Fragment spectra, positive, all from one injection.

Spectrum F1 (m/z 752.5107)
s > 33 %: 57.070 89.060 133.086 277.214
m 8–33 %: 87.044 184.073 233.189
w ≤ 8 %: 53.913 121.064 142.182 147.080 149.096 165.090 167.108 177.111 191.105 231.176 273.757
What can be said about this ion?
[M+NH4]+ of C38H70O13, probably CC(C)(C)CC(C)(C)c1ccc(OCCOCCOCCOCCOCCOCCOCCOCCOCCOCCOCCOCCO)cc1. Class: Benzene and substituted derivatives. It comes off at 1200 s.
Assigned peaks: m/z 277.214 C18H29O2+ (piece *CCOCCOc1ccc(C(C)(C)CC(C)(C)C)cc1) | m/z 233.189 C16H25O+ (piece *CCOc1ccc(C(C)(C)CC(C)(C)C)cc1) | m/z 184.073 C9H12O4+• | m/z 177.111 C8H17O4+ (piece *CCOCCOCCOCCO) | m/z 147.080 C10H11O+ | m/z 133.086 C6H13O3+ (piece *CCOCCOCCO) | m/z 121.064 C8H9O+ | m/z 89.060 C4H9O2+ (piece *CCOCCO) | m/z 87.044 C4H7O2+ | m/z 57.070 C4H9+ (piece *C(C)(C)C)
Candidates for C38H70O13 [M+NH4]+, with the chance of each: CC(C)(C)CC(C)(C)c1ccc(OCCOCCOCCOCCOCCOCCOCCOCCOCCOCCOCCOCCO)cc1: 74% | CCCCCCCCc1ccc(OCCOCCOCCOCCOCCOCCOCCOCCOCCOCCOCCOCCO)cc1: 4% | not listed: 22%

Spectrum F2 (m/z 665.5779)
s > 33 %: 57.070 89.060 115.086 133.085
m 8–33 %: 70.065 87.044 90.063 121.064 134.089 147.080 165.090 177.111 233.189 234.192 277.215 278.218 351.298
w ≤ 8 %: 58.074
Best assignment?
[M+H]+ of C40H76N2O5; a weak lead is CCCCCCCCCC=CCCCCCCCC(=O)OC(CCCCCCCC)CCCCCCC(=O)NC(CCCN)C(=O)O or something close to it. Class: Carboxylic acids and derivatives. A better scan would help confirm this. It comes off at 1200 s.
Assigned peaks: m/z 351.298 C21H39N2O2+ | m/z 277.215 C18H29O2+ | m/z 233.189 C16H25O+ | m/z 165.090 C10H13O2+ | m/z 147.080 C10H11O+ | m/z 121.064 C8H9O+ | m/z 115.086 C5H11N2O+ | m/z 87.044 C4H7O2+ | m/z 70.065 C4H8N+ | m/z 57.070 C4H9+
Candidates for C40H76N2O5 [M+H]+, with the chance of each: CCCCCCCCCCCCCC(CC(=O)NC(CCCN)C(=O)O)OC(=O)CCCCCCCCCC1CC1CCCCCC: 23% | CCCCCCCCCC=CCCCCCCCC(=O)OC(CCCCCCCC)CCCCCCC(=O)NC(CCCN)C(=O)O: 12% | not listed: 65%

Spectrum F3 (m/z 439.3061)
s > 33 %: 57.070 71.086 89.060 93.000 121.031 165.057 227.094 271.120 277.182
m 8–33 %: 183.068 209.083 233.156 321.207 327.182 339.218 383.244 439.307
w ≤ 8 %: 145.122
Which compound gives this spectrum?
Precursor loses C4H8 to 383.244. By mass alone: 89.060 C4H9O2+, 71.086 C5H11+, 57.070 C4H9+. Possible markers: 89.060 (polyethylene glycol unit). Formula candidates: C22H47O6S+ (100% of fragment height). It comes off at 1201 s.

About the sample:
Source: Olleya marilimosa
Instrument: Q Exactive Plus
Preparation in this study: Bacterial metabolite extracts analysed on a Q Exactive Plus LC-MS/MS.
This injection: material: bacterial metabolite extract; setting: Wadden Sea isolate
Project: microbeMASST submission MPI Bremen
